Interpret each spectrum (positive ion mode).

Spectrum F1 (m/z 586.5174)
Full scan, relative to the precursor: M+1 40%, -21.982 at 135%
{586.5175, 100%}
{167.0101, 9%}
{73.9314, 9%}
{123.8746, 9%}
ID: The ion is C36H69NNaO3+. Another ion of the same compound would help confirm this. It comes off at 2166 s. Energy setting: 30.

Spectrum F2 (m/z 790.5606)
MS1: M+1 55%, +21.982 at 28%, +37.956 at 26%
{184.0736, 100%} "C5H15NO4P+"
{185.0767, 18%}
{605.5516, 16%} "C39H73O4+ loss of C3H8NO6P"
{95.0859, 8%} "C7H11+"
{71.0863, 7%} "C5H11+"
{606.5540, 6%}
{81.0707, 6%} "C6H9+"
{83.0862, 6%} "C6H11+"
{186.0774, 6%}
{86.0971, 5%} "C5H12N+"
{85.1017, 5%} "C6H13+"
{109.1019, 4%}
{57.0707, 4%}
{97.1018, 4%}
{69.0706, 3%}
{121.1015, 3%}
{67.0547, 3%}
{338.1465, 2%}
{123.1171, 2%}
{137.1332, 2%}
{87.1002, 2%}
{762.9487, 2%}
ID: C42H81NO10P+; most likely C42H80NO10P as [M+H]+. No structure assigned. Likely class: Glycerophospholipids. It comes off at 2192 s. Energy setting: 30.

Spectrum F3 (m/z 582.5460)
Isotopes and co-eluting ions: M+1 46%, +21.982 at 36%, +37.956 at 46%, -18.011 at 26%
{236.2373, 100%} "C16H30N+"
{224.2371, 21%} "C15H30N+"
{264.2688, 14%} "C18H34N+"
{237.2413, 13%}
{254.2469, 12%}
{252.2695, 4%} "C17H34N+"
{236.2126, 3%}
{121.1017, 3%}
{236.2623, 3%}
{534.5309, 3%}
{83.0861, 3%}
{95.0865, 2%}
{82.0656, 2%}
{546.5184, 2%}
{56.0503, 2%}
ID: C36H72NO4+; most likely C36H71NO4 as [M+H]+. No structure assigned. Likely class: Sphingolipids. It comes off at 2159 s. Energy setting: 30.

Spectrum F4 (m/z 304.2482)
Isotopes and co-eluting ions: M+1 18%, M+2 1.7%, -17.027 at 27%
{111.1174, 100%} "C8H15+ loss of C8H19NO4"
{69.0707, 32%} "C5H9+"
{112.1207, 8%}
{199.1696, 6%} "C12H23O2+ loss of C4H11NO2"
{71.0499, 2%}
ID: [M+NH4]+ of C16H30O4, probably 2,2,4-Trimethyl-1,3-pentadienol diisobutyrate, CC(C)C(=O)OCC(C)(C)C(OC(=O)C(C)C)C(C)C. Likely class: Carboxylic acids and derivatives. It comes off at 2149 s. Energy setting: 30.
Ranked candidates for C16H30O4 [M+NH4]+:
  2,2,4-Trimethyl-1,3-pentadienol diisobutyrate, CC(C)C(=O)OCC(C)(C)C(OC(=O)C(C)C)C(C)C 0.87
  (3-butanoyloxy-2,2,4-trimethylpentyl) butanoate, CCCC(=O)OCC(C)(C)C(OC(=O)CCC)C(C)C 0.04
  something else 0.09

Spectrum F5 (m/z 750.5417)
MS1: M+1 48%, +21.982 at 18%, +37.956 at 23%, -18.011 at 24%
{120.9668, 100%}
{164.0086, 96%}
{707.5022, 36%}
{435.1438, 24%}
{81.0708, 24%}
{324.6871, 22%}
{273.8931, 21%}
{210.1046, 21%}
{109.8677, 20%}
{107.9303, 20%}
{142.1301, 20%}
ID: Tentative composition C41H78NNaO7P+. A better scan would help confirm this. Much of the strong signal is not assigned to this ion. It comes off at 2196 s. Energy setting: 30.

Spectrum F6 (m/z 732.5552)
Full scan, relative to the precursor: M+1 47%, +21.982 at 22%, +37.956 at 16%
{591.5330, 100%}
{184.0736, 82%} "C5H15NO4P+"
{592.5403, 41%}
{95.0861, 33%} "C7H11+"
{109.1018, 26%} "C8H13+"
{81.0707, 25%} "C6H9+"
{97.1020, 21%} "C7H13+"
{264.2687, 21%} "C18H34N+"
{83.0862, 21%} "C6H11+"
{574.5546, 19%}
{69.0708, 14%} "C5H9+"
{111.1178, 13%} "C8H15+"
{571.1542, 12%}
{352.3252, 12%}
{494.2659, 12%}
{219.2664, 11%}
{71.0863, 11%} "C5H11+"
{217.8690, 11%}
ID: The ion is C40H79NO8P+. Likely class: Glycerophospholipids. It comes off at 2142 s. Energy setting: 30.

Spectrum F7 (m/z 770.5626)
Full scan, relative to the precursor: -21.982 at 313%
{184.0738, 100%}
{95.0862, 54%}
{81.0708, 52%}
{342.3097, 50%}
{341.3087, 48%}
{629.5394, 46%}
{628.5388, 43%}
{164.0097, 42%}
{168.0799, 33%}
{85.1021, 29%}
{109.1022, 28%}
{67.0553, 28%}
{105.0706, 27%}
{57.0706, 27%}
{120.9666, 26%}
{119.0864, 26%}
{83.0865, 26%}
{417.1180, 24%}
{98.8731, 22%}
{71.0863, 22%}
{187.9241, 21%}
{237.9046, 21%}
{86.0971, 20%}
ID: No formula scored well. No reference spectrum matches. It comes off at 2138 s. Energy setting: 30.

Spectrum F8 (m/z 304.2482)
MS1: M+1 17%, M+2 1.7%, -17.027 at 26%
{111.1173, 100%} "C8H15+ loss of C8H19NO4"
{69.0707, 30%} "C5H9+"
{112.1206, 8%}
{199.1694, 6%} "C12H23O2+ loss of C4H11NO2"
{71.0499, 2%}
ID: [M+NH4]+ of C16H30O4, probably 2,2,4-Trimethyl-1,3-pentadienol diisobutyrate, CC(C)C(=O)OCC(C)(C)C(OC(=O)C(C)C)C(C)C. Likely class: Carboxylic acids and derivatives. It comes off at 2186 s. Energy setting: 30.
Ranked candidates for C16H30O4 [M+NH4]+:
  2,2,4-Trimethyl-1,3-pentadienol diisobutyrate, CC(C)C(=O)OCC(C)(C)C(OC(=O)C(C)C)C(C)C 0.87
  (3-butanoyloxy-2,2,4-trimethylpentyl) butanoate, CCCC(=O)OCC(C)(C)C(OC(=O)CCC)C(C)C 0.04
  something else 0.09

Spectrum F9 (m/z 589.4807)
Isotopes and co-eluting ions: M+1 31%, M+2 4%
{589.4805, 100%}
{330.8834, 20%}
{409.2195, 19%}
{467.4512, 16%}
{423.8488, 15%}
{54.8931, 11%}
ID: The ion is C35H66NaO5+. Another ion of the same compound would help confirm this. It comes off at 2188 s. Energy setting: 30.

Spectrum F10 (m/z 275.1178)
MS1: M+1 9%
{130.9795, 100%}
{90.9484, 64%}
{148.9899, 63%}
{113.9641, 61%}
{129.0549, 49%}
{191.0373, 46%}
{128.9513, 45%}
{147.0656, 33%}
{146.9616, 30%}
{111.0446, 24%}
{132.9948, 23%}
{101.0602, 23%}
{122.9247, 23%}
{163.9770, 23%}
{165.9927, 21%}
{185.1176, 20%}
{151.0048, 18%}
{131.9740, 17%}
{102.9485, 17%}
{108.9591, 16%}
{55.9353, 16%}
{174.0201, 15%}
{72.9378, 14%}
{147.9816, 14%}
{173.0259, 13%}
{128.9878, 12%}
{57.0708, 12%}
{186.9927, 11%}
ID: Likely iron adduct ion: FeC11H25NO3+. It comes off at 2161 s. Energy setting: 30.

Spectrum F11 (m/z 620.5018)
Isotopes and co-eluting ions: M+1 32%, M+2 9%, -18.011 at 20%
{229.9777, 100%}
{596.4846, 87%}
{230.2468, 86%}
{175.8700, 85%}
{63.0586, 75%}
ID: The ion is C36H71KNO4+. Another ion of the same compound would help confirm this. Much of the strong signal is not assigned to this ion. It comes off at 2163 s. Energy setting: 30.

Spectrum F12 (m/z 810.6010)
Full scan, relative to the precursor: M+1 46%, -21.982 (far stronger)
{146.9820, 100%} "C2H5NaO4P+"
{86.0973, 34%} "C5H12N+"
{627.5275, 20%}
{605.5493, 17%} "C37H74NaO4+"
{628.5400, 8%}
{606.5534, 6%}
{162.9553, 5%}
{207.9981, 5%} "C3H8NNaO6P+"
{95.0860, 5%} "C7H11+"
{506.3528, 4%}
{527.0410, 4%}
{81.0707, 4%}
{169.1934, 4%}
{517.0446, 4%}
{109.1017, 4%}
{57.0710, 4%}
{71.0863, 3%}
{126.0954, 3%}
{315.2078, 3%}
ID: Likely the lipid PC 36:1 (C44H86NO8P, [M+Na]+). Another ion of the same compound would help confirm this. It comes off at 2201 s. Energy setting: 30.

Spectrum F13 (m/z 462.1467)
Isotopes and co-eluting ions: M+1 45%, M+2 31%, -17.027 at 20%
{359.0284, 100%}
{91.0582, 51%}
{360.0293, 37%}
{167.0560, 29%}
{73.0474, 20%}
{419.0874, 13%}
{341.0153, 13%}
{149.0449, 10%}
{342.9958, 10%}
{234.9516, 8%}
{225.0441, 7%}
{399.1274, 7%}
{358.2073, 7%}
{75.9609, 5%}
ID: Likely siloxane background ion. It comes off at 2201 s. Energy setting: 30.

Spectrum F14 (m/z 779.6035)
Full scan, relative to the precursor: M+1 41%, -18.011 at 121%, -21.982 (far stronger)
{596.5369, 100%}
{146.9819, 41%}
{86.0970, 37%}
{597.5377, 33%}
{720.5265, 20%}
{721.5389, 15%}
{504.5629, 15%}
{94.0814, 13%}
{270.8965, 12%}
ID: The ion is C43H85N2NaO6P+. It comes off at 2143 s. Energy setting: 30.

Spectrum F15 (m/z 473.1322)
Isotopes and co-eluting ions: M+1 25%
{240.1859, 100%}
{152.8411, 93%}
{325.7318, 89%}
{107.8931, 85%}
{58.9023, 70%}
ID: The ion is C21H26KN2O8+. Another ion of the same compound would help confirm this. Much of the strong signal is not assigned to this ion. It comes off at 2198 s. Energy setting: 30.

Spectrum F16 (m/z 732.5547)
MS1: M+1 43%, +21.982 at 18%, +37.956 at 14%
{591.5343, 100%}
{95.0861, 37%} "C7H11+"
{592.5360, 35%}
{97.1018, 30%} "C7H13+"
{81.0708, 27%} "C6H9+"
{83.0865, 25%} "C6H11+"
{109.1015, 24%} "C8H13+"
{57.0707, 16%} "C4H9+"
{184.0732, 16%} "C5H15NO4P+"
{71.0861, 16%} "C5H11+"
{265.2531, 15%} "C18H33O+"
{69.0705, 13%} "C5H9+"
{111.1174, 12%} "C8H15+"
{135.1172, 7%} "C10H15+"
{123.1171, 7%} "C9H15+"
{137.1330, 7%} "C10H17+"
{55.0549, 7%} "C4H7+"
{643.6492, 6%}
{574.5577, 6%} "C38H72NO2+ loss of C2H7O6P"
{149.1333, 6%} "C11H17+"
{67.0549, 6%} "C5H7+"
{121.1010, 6%} "C9H13+"
{464.5380, 6%}
{358.3565, 5%}
{460.1980, 5%}
{96.0889, 5%}
{138.1137, 5%}
ID: The ion is C40H79NO8P+. Likely class: Glycerophospholipids. It comes off at 2161 s. Energy setting: 30.

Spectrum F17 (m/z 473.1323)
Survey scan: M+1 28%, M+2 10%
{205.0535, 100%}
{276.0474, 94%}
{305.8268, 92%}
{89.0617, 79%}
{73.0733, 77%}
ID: Tentative composition C21H26KN2O8+. Another ion of the same compound would help confirm this. Much of the strong signal is not assigned to this ion. It comes off at 2157 s. Energy setting: 30.

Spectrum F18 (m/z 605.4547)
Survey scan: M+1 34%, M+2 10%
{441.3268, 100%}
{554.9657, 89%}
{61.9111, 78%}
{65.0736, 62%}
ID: The ion is C35H66KO5+. Another ion of the same compound would help confirm this. Much of the strong signal is not assigned to this ion. It comes off at 2188 s. Energy setting: 30.

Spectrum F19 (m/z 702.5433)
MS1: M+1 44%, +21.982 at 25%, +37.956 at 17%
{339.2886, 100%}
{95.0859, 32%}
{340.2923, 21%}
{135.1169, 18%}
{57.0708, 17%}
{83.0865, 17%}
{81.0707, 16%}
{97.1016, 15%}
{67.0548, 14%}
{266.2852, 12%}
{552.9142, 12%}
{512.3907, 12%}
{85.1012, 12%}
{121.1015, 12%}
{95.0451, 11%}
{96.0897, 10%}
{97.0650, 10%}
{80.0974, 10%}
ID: The ion is C39H77NO7P+. It comes off at 2157 s. Energy setting: 30.

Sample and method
Species named by the depositors: Reticulitermes speratus
Instrument: Q Exactive
Run details: tissue: Worker midgut content; organism: Reticulitermes speratus; isolate: WMC_MT548
